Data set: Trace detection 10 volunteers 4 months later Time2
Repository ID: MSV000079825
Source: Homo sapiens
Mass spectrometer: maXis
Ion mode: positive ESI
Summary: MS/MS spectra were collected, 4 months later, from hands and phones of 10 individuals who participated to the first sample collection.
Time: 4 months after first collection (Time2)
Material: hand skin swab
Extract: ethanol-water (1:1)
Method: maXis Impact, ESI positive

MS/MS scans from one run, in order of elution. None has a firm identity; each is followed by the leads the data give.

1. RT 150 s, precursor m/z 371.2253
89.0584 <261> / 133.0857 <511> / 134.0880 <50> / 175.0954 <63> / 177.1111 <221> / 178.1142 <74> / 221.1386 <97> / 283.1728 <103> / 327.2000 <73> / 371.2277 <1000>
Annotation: [M+H]+ of C16H34O9, probably Octaethylene glycol, OCCOCCOCCOCCOCCOCCOCCOCCO. Class: Organooxygen compounds.
Peaks:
- m/z 89.0584 C4H9O2+ (piece *CCOCCO)
- m/z 133.0857 C6H13O3+ (piece *CCOCCOCCO)
- m/z 175.0954 C8H15O4+
- m/z 177.1111 C8H17O4+ (piece *CCOCCOCCOCCO)
- m/z 221.1386 C10H21O5+ (piece *CCOCCOCCOCCOCCO)
- m/z 283.1728 C12H27O7+ (piece *OCCOCCOCCOCCOCCOCCO)
- m/z 327.2000 C14H31O8+ loss of C2H4O
- m/z 371.2277 C16H35O9+ precursor
Candidates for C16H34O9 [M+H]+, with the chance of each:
- Octaethylene glycol, OCCOCCOCCOCCOCCOCCOCCOCCO: 0.84
- something else: 0.16

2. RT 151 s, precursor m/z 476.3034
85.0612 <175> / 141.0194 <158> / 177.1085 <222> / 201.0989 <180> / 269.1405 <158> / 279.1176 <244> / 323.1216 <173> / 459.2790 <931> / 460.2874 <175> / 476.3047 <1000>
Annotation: Ion formula probably C20H46NO11+. A better scan would help confirm this.

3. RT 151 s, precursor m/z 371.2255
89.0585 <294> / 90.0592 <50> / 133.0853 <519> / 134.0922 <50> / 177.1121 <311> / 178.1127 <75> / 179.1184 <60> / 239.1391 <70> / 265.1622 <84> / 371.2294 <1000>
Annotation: [M+H]+ of C16H34O9, probably Octaethylene glycol, OCCOCCOCCOCCOCCOCCOCCOCCO.
Peaks:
- m/z 89.0585 C4H9O2+ (piece *CCOCCO)
- m/z 133.0853 C6H13O3+ (piece *CCOCCOCCO)
- m/z 177.1121 C8H17O4+ (piece *CCOCCOCCOCCO)
- m/z 265.1622 C12H25O6+ (piece *CCOCCOCCOCCOCCOCCO)
- m/z 371.2294 C16H35O9+ precursor
Candidates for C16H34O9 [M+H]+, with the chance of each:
- Octaethylene glycol, OCCOCCOCCOCCOCCOCCOCCOCCO: 0.81
- something else: 0.19

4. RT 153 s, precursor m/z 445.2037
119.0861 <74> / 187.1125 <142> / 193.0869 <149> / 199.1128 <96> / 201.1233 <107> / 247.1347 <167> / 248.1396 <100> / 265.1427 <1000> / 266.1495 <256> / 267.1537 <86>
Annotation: [M+H]+ of C21H32O10; a weak lead is dihydrophaseic acid 4-O-glucoside, CC(C=CC1(O)C2(C)COC1(C)CC(OC1OC(CO)C(O)C(O)C1O)C2)=CC(=O)O or something close to it.
Peaks:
- m/z 119.0861 C9H11+
- m/z 187.1125 C13H15O+
- m/z 193.0869 C11H13O3+
- m/z 199.1128 C14H15O+
- m/z 247.1347 C15H19O3+
- m/z 265.1427 C15H21O4+
Candidates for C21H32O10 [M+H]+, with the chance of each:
- dihydrophaseic acid 4-O-glucoside, CC(C=CC1(O)C2(C)COC1(C)CC(OC1OC(CO)C(O)C(O)C1O)C2)=CC(=O)O: 0.66
- CC1C2(OC3OC(CO)C(O)C(O)C3O)CC34CC(=O)OC3(CC(O)C4C)C1(C)CO2: 0.09
- something else: 0.25

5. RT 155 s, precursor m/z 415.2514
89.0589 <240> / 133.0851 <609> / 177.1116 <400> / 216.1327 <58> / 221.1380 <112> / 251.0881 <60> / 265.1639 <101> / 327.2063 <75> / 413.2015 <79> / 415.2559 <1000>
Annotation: [M+H]+ of C18H38O10, probably Nonaethylene glycol, OCCOCCOCCOCCOCCOCCOCCOCCOCCO.
Peaks:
- m/z 89.0589 C4H9O2+ (piece *CCOCCO)
- m/z 133.0851 C6H13O3+ (piece *CCOCCOCCO)
- m/z 177.1116 C8H17O4+ (piece *CCOCCOCCOCCO)
- m/z 221.1380 C10H21O5+ (piece *CCOCCOCCOCCOCCO)
- m/z 265.1639 C12H25O6+ (piece *CCOCCOCCOCCOCCOCCO)
- m/z 415.2559 C18H39O10+ precursor
Candidates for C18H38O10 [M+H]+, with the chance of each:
- Nonaethylene glycol, OCCOCCOCCOCCOCCOCCOCCOCCOCCO: 0.82
- something else: 0.18

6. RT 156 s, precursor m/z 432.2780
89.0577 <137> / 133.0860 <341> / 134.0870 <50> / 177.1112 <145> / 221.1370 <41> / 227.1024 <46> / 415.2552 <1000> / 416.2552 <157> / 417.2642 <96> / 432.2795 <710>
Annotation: [M+NH4]+ of C18H38O10, probably Nonaethylene glycol, OCCOCCOCCOCCOCCOCCOCCOCCOCCO.
Peaks:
- m/z 133.0860 C6H13O3+ (piece *CCOCCOCCO)
- m/z 177.1112 C8H17O4+ (piece *CCOCCOCCOCCO)
- m/z 221.1370 C10H21O5+ (piece *CCOCCOCCOCCOCCO)
- m/z 415.2552 C18H39O10+ loss of NH3
- m/z 432.2795 C18H42NO10+ precursor
Candidates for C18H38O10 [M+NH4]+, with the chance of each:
- Nonaethylene glycol, OCCOCCOCCOCCOCCOCCOCCOCCOCCO: 0.84
- something else: 0.16

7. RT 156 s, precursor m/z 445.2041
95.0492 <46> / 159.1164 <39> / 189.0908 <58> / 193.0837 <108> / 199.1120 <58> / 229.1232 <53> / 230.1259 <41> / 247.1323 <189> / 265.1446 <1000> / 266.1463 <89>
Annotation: [M+H]+ of C21H32O10; a weak lead is dihydrophaseic acid 4-O-glucoside, CC(C=CC1(O)C2(C)COC1(C)CC(OC1OC(CO)C(O)C(O)C1O)C2)=CC(=O)O or something close to it. Class: Prenol lipids.
Peaks:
- m/z 95.0492 C6H7O+
- m/z 189.0908 C12H13O2+
- m/z 193.0837 C11H13O3+
- m/z 199.1120 C14H15O+
- m/z 229.1232 C15H17O2+
- m/z 247.1323 C15H19O3+
- m/z 265.1446 C15H21O4+
Candidates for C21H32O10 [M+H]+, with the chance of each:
- dihydrophaseic acid 4-O-glucoside, CC(C=CC1(O)C2(C)COC1(C)CC(OC1OC(CO)C(O)C(O)C1O)C2)=CC(=O)O: 0.68
- CC1C2(OC3OC(CO)C(O)C(O)C3O)CC34CC(=O)OC3(CC(O)C4C)C1(C)CO2: 0.09
- something else: 0.23

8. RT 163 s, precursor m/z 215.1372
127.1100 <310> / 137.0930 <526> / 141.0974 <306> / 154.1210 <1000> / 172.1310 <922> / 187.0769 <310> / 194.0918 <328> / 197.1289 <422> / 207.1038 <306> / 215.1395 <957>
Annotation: Composition C10H19N2O3+; not identified further. A better scan would help confirm this. Much of the strong signal is not assigned to this ion.

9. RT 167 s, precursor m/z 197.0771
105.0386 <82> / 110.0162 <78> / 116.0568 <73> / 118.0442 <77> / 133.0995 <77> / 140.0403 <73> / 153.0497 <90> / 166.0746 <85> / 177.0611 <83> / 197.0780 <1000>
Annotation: Composition C8H14NaO4+; not identified further. This ion alone may not settle the call.

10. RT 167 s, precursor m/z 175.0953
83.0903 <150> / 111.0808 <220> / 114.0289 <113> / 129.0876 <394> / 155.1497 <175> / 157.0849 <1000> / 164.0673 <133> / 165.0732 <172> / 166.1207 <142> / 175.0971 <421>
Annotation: Composition C8H15O4+; not identified further. A better scan would help confirm this.

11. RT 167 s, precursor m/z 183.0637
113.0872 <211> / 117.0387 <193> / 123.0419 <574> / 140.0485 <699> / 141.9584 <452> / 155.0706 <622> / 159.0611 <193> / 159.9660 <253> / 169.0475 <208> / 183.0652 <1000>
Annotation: Ion formula probably C9H11O4+. Much of the strong signal is not assigned to this ion.

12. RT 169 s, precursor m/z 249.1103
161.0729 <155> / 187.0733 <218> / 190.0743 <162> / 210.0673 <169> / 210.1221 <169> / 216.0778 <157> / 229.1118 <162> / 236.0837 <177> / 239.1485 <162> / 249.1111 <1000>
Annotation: Ion formula probably C14H17O4+. A better scan would help confirm this. Much of the strong signal is not assigned to this ion.

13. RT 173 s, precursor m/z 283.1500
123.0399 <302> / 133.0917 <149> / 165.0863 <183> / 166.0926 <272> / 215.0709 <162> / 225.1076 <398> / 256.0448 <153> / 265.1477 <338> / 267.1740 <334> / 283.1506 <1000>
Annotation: Ion formula probably C15H23O5+. A better scan would help confirm this. Much of the strong signal is not assigned to this ion.

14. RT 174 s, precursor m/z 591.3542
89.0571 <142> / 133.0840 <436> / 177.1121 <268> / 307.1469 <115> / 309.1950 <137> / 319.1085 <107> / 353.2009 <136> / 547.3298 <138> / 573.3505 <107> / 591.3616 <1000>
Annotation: [M+H]+ of C26H54O14, probably HO-PEG13-OH, OCCOCCOCCOCCOCCOCCOCCOCCOCCOCCOCCOCCOCCO.

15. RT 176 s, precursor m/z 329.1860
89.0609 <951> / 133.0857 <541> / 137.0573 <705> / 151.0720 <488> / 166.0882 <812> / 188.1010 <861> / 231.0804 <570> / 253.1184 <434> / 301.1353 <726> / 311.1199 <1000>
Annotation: Ion formula probably C19H25N2O3+. Much of the strong signal is not assigned to this ion.

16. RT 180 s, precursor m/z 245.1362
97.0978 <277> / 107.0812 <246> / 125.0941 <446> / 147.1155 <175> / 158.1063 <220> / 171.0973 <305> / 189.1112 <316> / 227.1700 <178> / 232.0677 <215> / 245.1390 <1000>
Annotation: Ion formula probably C12H21O5+. A better scan would help confirm this. Much of the strong signal is not assigned to this ion.

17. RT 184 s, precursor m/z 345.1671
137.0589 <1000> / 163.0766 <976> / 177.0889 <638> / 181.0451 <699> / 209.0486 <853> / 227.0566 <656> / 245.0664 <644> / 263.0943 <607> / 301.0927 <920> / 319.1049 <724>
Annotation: Ion formula probably C20H25O5+. A better scan would help confirm this. Much of the strong signal is not assigned to this ion.

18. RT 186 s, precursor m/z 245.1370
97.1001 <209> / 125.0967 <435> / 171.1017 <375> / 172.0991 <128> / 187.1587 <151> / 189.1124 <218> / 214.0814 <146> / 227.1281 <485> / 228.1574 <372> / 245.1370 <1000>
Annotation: Ion formula probably C12H21O5+. A better scan would help confirm this.

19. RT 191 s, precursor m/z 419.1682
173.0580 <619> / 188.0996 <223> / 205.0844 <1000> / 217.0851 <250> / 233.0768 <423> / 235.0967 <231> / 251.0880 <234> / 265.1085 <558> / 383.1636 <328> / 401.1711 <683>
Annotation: Tentatively syringaresinol, COc1cc(C2OCC3C(c4cc(OC)c(O)c(OC)c4)OCC23)cc(OC)c1O (C22H26O8, [M+H]+).
Peaks:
- m/z 173.0580 C11H9O2+
- m/z 205.0844 C12H13O3+
- m/z 217.0851 C13H13O3+
- m/z 235.0967 C13H15O4+
- m/z 265.1085 C14H17O5+
Candidates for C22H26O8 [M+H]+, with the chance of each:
- syringaresinol, COc1cc(C2OCC3C(c4cc(OC)c(O)c(OC)c4)OCC23)cc(OC)c1O: 0.58
- something else: 0.42

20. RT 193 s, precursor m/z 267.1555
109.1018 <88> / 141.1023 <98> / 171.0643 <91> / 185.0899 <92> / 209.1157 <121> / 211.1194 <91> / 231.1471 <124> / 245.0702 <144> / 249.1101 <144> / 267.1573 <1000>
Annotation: Ion formula probably C15H23O4+. A better scan would help confirm this.

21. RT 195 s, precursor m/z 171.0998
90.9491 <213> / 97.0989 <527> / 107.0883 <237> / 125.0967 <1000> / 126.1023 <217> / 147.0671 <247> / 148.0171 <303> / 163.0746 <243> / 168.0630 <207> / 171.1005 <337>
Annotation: Ion formula probably C9H15O3+. Much of the strong signal is not assigned to this ion.

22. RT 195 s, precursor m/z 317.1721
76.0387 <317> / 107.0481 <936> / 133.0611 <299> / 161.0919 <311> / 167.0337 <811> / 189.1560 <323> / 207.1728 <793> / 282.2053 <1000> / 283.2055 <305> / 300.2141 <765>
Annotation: Ion formula probably C19H25O4+. A better scan would help confirm this. Much of the strong signal is not assigned to this ion.

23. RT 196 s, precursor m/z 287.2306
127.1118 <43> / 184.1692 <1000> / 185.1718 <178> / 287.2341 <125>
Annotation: [M+H]+ of C15H30N2O3, probably carboxymethyl-dimethyl-[3-(octanoylamino)propyl]azanium, CCCCCCCC(=O)NCCC[N+](C)(C)CC(=O)[O-]. A better scan would help confirm this.
Peaks:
- m/z 127.1118 C8H15O+ (piece *C(=O)CCCCCCC)
- m/z 184.1692 C11H22NO+ (piece *CCCNC(=O)CCCCCCC)
- m/z 287.2341 C15H31N2O3+ precursor
Candidates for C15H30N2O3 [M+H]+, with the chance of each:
- carboxymethyl-dimethyl-[3-(octanoylamino)propyl]azanium, CCCCCCCC(=O)NCCC[N+](C)(C)CC(=O)[O-]: 0.76
- something else: 0.24

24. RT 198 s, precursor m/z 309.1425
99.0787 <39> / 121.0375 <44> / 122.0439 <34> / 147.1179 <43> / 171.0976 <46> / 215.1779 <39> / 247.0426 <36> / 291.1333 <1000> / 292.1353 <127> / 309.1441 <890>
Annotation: Likely formula C15H20N2O5 ([M+H]+, ion C15H21N2O5+). A better scan would help confirm this.
Peaks:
- m/z 147.1179 C11H15+
- m/z 291.1333 C15H19N2O4+ loss of H2O
- m/z 309.1441 C15H21N2O5+ precursor

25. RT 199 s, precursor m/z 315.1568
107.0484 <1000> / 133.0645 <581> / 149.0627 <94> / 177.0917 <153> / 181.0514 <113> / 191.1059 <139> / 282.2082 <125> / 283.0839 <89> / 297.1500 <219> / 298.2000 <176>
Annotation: Ion formula probably C19H23O4+.
Peaks:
- m/z 107.0484 C7H7O+
- m/z 133.0645 C9H9O+
- m/z 177.0917 C11H13O2+
- m/z 181.0514 C9H9O4+
- m/z 191.1059 C12H15O2+
- m/z 297.1500 C19H21O3+ loss of H2O

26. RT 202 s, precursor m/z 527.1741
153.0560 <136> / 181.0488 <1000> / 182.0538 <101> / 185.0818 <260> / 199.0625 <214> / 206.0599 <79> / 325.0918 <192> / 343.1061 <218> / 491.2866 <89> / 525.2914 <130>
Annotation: Likely formula C24H30O13 ([M+H]+, ion C24H31O13+).
Peaks:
- m/z 153.0560 C8H9O3+
- m/z 181.0488 C9H9O4+
- m/z 185.0818 C9H13O4+
- m/z 325.0918 C15H17O8+
Candidates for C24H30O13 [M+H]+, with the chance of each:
- COc1cc(C(=O)OCC2OC(Oc3cc(OC)c(OC)c(OC)c3)C(O)C(O)C2O)cc(OC)c1O: 0.21
- COc1cc(OC)c(OC2OC(COC(=O)c3cc(OC)c(O)c(OC)c3)C(O)C(O)C2O)c(OC)c1 (in silico): 0.03
- something else: 0.76

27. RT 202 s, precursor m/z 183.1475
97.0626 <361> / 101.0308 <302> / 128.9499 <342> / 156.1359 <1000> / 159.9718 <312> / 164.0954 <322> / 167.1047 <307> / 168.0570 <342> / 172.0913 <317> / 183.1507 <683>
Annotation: Ion formula probably C10H19N2O+. A better scan would help confirm this. Much of the strong signal is not assigned to this ion.

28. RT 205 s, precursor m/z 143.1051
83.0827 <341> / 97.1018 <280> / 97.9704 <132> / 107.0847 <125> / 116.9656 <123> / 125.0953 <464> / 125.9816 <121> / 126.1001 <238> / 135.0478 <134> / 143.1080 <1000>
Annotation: Ion formula probably C8H15O2+.

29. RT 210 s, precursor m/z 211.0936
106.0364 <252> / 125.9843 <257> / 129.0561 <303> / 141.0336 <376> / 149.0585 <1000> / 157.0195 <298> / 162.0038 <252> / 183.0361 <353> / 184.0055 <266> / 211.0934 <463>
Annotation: Ion formula probably C11H15O4+. A better scan would help confirm this. Much of the strong signal is not assigned to this ion.

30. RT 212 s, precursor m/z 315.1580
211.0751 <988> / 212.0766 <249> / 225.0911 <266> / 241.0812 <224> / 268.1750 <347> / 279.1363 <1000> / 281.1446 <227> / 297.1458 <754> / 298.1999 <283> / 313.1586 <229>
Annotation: Ion formula probably C19H23O4+. Much of the strong signal is not assigned to this ion.
